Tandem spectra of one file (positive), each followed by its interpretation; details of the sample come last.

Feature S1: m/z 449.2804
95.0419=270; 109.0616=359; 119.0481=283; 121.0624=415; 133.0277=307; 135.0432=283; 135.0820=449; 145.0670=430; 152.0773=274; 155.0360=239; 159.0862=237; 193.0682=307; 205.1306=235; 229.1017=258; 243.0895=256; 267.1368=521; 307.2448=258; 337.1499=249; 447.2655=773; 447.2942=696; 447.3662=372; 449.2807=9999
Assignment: Best ion formula, uncertain: C28H37N2O3+. Retention time: 3.5 min.

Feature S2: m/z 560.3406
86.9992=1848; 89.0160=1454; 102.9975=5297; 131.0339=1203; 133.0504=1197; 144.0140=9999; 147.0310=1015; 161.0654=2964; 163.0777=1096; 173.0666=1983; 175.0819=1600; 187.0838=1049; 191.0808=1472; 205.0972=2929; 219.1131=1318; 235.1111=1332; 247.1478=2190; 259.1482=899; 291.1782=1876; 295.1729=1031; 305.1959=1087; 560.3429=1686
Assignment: Fragments with one fitting formula: 131.0339 C5H7O4+. Retention time: 3.2 min.

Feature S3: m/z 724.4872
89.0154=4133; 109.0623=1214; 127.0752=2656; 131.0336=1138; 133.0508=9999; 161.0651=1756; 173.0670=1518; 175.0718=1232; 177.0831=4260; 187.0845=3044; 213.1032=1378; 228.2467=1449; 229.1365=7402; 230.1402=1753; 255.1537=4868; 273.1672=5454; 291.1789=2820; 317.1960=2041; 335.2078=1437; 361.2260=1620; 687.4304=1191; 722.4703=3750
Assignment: Fragments with one fitting formula: 133.0508 C6H5N4+, 127.0752 C7H11O2+. Retention time: 3.1 min.

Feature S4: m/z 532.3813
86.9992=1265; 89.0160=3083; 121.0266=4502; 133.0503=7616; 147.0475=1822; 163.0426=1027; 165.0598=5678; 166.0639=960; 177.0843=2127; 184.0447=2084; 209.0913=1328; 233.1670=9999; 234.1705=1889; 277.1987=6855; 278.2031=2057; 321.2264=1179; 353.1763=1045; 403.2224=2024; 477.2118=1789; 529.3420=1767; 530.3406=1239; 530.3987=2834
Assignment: No confident match or formula. Retention time: 3.5 min.

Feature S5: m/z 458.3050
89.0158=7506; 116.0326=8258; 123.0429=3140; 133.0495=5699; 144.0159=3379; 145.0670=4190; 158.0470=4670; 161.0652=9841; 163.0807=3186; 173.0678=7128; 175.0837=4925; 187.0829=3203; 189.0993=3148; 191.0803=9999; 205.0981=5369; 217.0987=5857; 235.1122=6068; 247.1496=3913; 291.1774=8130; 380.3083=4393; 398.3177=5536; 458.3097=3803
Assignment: Fragments with one fitting formula: 133.0495 C5H9O4+. Retention time: 3.2 min.

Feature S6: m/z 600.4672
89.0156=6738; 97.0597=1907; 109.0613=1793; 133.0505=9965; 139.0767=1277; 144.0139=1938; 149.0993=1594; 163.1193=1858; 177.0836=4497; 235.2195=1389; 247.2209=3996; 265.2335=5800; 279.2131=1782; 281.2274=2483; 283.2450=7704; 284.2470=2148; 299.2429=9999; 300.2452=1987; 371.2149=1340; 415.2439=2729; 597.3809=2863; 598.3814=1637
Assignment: Fragments with one fitting formula: 133.0505 C6H5N4+. Retention time: 3.6 min.

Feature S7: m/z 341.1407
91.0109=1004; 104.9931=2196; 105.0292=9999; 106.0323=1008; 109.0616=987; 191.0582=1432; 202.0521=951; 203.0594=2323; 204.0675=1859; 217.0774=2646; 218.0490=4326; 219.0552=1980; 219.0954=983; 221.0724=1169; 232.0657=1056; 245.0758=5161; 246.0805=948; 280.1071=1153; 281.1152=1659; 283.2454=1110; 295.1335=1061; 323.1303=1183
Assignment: Losses from the precursor: H2O to 323.1303, CH2O2 to 295.1335. Retention time: 3.4 min.

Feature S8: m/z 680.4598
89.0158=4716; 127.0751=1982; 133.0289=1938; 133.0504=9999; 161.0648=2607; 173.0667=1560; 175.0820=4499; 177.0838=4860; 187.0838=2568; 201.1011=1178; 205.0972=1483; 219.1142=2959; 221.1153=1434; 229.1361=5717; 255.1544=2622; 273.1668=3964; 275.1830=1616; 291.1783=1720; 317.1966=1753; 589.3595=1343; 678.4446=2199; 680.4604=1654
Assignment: Fragments with one fitting formula: 133.0504 C6H5N4+, 127.0751 C7H11O2+. Retention time: 3.1 min.

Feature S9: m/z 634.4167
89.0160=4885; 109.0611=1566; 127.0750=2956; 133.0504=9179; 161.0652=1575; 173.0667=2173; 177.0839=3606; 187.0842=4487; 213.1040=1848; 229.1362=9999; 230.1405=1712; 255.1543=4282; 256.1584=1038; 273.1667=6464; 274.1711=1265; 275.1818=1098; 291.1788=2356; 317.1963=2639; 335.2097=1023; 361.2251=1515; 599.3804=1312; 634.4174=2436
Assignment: Fragments with one fitting formula: 133.0504 C6H5N4+, 127.0750 C7H11O2+. Retention time: 3.1 min.

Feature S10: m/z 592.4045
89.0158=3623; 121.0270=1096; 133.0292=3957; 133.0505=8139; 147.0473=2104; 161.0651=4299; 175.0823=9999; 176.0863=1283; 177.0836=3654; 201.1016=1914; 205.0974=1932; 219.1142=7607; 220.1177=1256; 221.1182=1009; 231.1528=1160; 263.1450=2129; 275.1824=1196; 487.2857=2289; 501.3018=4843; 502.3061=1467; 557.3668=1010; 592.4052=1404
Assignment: Losses from the precursor: H2O + NH3 to 557.3668. Fragments with one fitting formula: 133.0505 C6H5N4+. Retention time: 3.1 min.

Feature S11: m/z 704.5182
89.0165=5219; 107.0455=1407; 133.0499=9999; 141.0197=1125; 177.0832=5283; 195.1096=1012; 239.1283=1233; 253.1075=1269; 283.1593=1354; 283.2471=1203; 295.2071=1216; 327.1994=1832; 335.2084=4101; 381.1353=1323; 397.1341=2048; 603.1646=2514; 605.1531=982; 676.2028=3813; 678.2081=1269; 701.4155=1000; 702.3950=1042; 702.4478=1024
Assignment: Fragments with one fitting formula: 133.0499 C5H9O4+. Retention time: 3.3 min.

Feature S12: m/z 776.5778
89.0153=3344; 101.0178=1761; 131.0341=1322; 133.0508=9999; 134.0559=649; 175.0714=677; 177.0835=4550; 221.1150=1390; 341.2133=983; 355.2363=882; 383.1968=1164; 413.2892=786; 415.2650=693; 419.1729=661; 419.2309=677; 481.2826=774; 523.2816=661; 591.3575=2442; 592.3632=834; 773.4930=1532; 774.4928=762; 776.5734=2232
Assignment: Fragments with one fitting formula: 133.0508 C6H5N4+, 131.0341 C5H7O4+. Retention time: 3.6 min.

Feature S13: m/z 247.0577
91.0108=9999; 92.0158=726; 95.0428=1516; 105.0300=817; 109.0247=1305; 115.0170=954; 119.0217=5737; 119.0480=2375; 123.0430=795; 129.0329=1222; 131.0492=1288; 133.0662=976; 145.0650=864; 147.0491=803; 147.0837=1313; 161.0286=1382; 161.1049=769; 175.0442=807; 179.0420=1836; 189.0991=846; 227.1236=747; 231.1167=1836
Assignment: Unassigned. Retention time: 3.2 min.

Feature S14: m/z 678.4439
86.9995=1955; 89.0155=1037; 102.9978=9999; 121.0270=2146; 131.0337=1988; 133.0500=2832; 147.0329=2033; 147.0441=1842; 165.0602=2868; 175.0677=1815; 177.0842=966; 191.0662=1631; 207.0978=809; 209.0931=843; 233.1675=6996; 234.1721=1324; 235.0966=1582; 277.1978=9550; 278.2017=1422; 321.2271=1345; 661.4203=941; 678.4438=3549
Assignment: Fragments with one fitting formula: 133.0500 C5H9O4+, 131.0337 C5H7O4+. Retention time: 3.5 min.

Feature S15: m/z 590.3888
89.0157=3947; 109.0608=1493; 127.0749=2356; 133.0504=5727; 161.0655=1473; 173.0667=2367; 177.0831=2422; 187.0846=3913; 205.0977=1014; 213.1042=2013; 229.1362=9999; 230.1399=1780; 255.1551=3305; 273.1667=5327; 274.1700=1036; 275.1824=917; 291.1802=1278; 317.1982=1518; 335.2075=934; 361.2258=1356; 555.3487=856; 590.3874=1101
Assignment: Fragments with one fitting formula: 133.0504 C6H5N4+, 127.0749 C7H11O2+. Retention time: 3.1 min.

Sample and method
Organism: Pseudo-nitzschia multistriata
Instrument: impact HD
Preparation in this study: Cells dried and extracted with methanol; supernatants extracted by C18 solid phase extraction and eluted with methanol. UPLC Kinetex C18 column, Bruker Maxis Impact Q-TOF, ESI positive mode.
Sample metadata: extract: methanol; C18 solid phase extraction; material: culture supernatant (exometabolome)
Dataset: Pseudo-nitzschia multistriata
Tags: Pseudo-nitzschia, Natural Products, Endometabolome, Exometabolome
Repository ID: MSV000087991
